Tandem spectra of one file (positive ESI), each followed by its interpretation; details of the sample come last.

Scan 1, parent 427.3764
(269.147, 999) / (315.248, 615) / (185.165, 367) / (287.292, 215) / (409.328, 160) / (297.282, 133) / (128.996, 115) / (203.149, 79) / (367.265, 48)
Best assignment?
Ion formula probably C26H51O4+. A better scan would help confirm this. Much of the strong signal is not assigned to this ion. Observed at 34 s.

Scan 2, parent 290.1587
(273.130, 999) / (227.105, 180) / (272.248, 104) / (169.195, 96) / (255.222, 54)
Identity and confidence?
Ion formula C13H24NO6+; adduct and structure open. A better scan would help confirm this. Observed at 38 s.

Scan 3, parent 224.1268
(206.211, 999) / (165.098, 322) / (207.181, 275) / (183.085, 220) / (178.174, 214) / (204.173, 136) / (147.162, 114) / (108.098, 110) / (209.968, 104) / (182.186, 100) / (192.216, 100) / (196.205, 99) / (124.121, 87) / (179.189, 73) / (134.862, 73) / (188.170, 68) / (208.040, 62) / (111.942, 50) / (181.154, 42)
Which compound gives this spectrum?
Ion formula probably C12H18NO3+. A better scan would help confirm this. Much of the strong signal is not assigned to this ion. Observed at 46 s.

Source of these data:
Organism or sample type: Homo sapiens
Mass spectrometer: LTQ Orbitrap Velos
Method: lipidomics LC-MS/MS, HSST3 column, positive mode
Material: primary lung fibroblasts
Treatment: mock infection (control)
Time: 36 h
Title: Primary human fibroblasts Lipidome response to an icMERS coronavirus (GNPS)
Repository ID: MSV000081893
